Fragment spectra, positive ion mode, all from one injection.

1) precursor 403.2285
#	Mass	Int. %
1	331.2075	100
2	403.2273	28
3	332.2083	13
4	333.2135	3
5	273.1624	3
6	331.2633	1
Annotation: Ion C18H36NaO8+, likely [M+Na]+ of C18H36O8; structure open. Observed at 260 s.
Chance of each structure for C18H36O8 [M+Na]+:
  CC(O)COC(C)COC(C)COC(C)COC(C)COCCC(=O)O: 0.30
  CCC(C)COCCOCCOCCOCCOCCOCCC(=O)O: 0.12
  CC(O)COC(C)COC(C)COC(C)COC(C)COC(C)C(=O)O (in silico): 0.03
  not listed: 0.55

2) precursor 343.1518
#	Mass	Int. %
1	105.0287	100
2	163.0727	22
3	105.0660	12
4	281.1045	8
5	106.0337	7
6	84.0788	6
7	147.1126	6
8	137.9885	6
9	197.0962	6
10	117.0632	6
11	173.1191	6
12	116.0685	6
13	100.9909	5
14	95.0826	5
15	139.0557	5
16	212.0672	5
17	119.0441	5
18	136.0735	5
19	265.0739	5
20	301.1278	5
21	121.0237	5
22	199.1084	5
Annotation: Best ion formula, uncertain: C20H23O5+. Much of the strong signal is not assigned to this ion. Observed at 260 s.

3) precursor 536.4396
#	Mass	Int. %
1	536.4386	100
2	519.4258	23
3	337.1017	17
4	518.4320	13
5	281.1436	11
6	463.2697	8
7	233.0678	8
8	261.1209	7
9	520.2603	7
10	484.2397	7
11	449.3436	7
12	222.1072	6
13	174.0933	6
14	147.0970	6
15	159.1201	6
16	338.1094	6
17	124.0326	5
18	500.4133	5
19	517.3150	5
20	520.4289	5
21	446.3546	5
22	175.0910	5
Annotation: Losses from the precursor: 2 H2O to 500.4133. Formula: undetermined. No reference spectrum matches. Observed at 262 s.

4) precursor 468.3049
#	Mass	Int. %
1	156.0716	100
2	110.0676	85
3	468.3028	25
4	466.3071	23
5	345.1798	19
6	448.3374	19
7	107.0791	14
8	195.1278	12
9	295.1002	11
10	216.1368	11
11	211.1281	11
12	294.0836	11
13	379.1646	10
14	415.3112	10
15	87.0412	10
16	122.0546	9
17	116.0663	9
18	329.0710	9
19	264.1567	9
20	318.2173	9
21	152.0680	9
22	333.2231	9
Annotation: Ion C24H42N3O6+, likely [M+H]+ of C24H41N3O6; structure open. Much of the strong signal is not assigned to this ion. Observed at 256 s.

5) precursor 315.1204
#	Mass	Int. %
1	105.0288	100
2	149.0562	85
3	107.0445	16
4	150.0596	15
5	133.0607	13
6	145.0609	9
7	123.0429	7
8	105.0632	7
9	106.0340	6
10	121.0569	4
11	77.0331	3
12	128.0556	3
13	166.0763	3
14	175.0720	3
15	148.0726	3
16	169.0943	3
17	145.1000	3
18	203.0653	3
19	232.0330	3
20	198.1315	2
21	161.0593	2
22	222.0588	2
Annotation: The ion is C18H19O5+. This scan alone may not settle the call. Much of the strong signal is not assigned to this ion. Observed at 258 s.

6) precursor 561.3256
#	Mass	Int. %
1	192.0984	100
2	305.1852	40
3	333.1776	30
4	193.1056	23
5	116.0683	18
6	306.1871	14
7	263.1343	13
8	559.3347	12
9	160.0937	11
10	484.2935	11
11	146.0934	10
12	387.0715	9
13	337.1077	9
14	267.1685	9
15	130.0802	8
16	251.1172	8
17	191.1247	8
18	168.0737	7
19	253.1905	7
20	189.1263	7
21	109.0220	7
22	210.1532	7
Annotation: Ion C29H45N4O7+, likely [M+H]+ of C29H44N4O7; structure open. This scan alone may not settle the call. Observed at 249 s.
Assigned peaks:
  m/z 168.0737 C7H10N3O2+
  m/z 189.1263 C13H17O+
  m/z 191.1247 C9H19O4+
  m/z 253.1905 C19H25+
  m/z 263.1343 C14H19N2O3+
  m/z 267.1685 C14H23N2O3+
  m/z 333.1776 C18H25N2O4+
  m/z 484.2935 C24H42N3O7+ (C5H3N lost)

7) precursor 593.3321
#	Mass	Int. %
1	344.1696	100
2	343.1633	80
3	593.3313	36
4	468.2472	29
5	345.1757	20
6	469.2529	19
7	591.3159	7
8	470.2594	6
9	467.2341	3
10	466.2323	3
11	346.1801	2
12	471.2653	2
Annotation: Ion C33H45N4O6+, likely [M+H]+ of C33H44N4O6; structure open. Observed at 264 s.
Assigned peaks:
  m/z 469.2529 C28H37O6+ (C5H8N4 lost)
  m/z 470.2594 C26H36N3O5+ (C7H9NO lost)
  m/z 593.3313 precursor
Chance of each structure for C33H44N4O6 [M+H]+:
  CCC1=C(C)C(=O)NC1CC1=NC(=Cc2[nH]c(CC3NC(=O)C(CC)C3C)c(C)c2CCC(=O)O)C(CCC(=O)O)=C1C (in silico): 0.12
  CCC=C(C)C(Cc1[nH]c(C=C2N=C(CC3NC(=O)C(C)=C3CC)C(C)=C2CCC(=O)O)c(CCC(=O)O)c1C)NC=O: 0.04
  not listed: 0.84

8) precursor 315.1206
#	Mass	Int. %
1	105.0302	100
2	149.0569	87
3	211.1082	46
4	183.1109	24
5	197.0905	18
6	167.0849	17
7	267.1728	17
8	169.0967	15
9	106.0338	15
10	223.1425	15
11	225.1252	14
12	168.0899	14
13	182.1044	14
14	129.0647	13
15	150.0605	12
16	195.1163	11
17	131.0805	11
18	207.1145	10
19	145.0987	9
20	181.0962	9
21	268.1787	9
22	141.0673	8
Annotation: The ion is C18H19O5+. Much of the strong signal is not assigned to this ion. Observed at 264 s.

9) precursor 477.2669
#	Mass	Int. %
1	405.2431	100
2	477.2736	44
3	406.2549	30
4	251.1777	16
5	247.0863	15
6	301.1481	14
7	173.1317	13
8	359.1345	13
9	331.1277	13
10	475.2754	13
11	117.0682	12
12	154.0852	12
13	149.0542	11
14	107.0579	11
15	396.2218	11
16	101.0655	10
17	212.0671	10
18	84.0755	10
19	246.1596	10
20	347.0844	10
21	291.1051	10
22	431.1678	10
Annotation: Small ions: 173.1317 C13H17+, 154.0852 C8H12NO2+, 117.0682 C9H9+. Formula: undetermined. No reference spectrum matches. Observed at 255 s.

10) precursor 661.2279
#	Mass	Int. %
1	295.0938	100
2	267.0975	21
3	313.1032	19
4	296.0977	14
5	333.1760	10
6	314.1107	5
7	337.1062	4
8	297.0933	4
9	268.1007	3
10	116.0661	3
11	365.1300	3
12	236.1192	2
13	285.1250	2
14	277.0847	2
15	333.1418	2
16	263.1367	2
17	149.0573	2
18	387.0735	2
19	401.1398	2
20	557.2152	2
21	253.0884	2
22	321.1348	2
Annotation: Best ion formula, uncertain: C36H37O12+. Observed at 246 s.
Assigned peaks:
  m/z 267.0975 C17H15O3+
  m/z 295.0938 C18H15O4+
  m/z 313.1032 C18H17O5+

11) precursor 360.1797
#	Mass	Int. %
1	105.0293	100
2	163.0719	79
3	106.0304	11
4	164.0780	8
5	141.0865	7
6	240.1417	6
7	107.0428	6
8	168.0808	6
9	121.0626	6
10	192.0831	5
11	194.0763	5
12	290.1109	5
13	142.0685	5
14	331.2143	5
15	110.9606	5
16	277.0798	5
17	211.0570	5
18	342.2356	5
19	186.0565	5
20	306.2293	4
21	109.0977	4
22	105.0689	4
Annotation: The ion is C20H26NO5+. Much of the strong signal is not assigned to this ion. Observed at 248 s.

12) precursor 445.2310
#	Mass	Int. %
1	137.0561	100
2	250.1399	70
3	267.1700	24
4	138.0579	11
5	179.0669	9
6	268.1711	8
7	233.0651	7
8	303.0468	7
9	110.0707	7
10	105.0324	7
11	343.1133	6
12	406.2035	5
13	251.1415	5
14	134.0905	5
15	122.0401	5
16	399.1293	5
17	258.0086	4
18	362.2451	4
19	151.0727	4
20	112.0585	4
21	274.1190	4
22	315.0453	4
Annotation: The ion is C24H33N2O6+. Observed at 238 s.

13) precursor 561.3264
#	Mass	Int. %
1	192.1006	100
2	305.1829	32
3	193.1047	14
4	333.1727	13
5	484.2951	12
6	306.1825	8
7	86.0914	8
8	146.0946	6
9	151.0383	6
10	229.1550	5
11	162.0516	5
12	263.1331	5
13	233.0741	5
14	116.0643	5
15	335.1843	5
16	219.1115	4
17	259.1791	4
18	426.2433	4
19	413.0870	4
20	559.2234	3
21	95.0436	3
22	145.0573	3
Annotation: Ion C29H45N4O7+, likely [M+H]+ of C29H44N4O7; structure open. Observed at 252 s.
Assigned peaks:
  m/z 146.0946 C10H12N+
  m/z 151.0383 C8H7O3+
  m/z 192.1006 C11H14NO2+
  m/z 219.1115 C12H15N2O2+
  m/z 233.0741 C8H13N2O6+
  m/z 263.1331 C9H19N4O5+
  m/z 305.1829 C17H25N2O3+
  m/z 306.1825 C21H24NO+
  m/z 333.1727 C13H25N4O6+
  m/z 484.2951 C24H42N3O7+ (C5H3N lost)

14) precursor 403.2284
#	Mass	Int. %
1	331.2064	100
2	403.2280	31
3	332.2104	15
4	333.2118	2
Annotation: Ion C18H36NaO8+, likely [M+Na]+ of C18H36O8; structure open. Observed at 261 s.
Chance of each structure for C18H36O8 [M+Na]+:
  CC(O)COC(C)COC(C)COC(C)COC(C)COCCC(=O)O: 0.30
  CCC(C)COCCOCCOCCOCCOCCOCCC(=O)O: 0.12
  CC(O)COC(C)COC(C)COC(C)COC(C)COC(C)C(=O)O (in silico): 0.03
  not listed: 0.55

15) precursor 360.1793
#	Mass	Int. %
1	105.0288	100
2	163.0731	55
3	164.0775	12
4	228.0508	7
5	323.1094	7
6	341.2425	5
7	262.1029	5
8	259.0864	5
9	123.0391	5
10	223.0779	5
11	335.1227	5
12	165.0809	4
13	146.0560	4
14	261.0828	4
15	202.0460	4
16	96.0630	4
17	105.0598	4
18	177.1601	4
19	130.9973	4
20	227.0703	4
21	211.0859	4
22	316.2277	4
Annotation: The ion is C20H26NO5+. Much of the strong signal is not assigned to this ion. Observed at 260 s.

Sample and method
Organism or sample type: Mus musculus
Instrument: maXis
Strain: C57BL/6NHsd
Material: feces
Study: Letrozole Treated Mice Fecal Metabolome
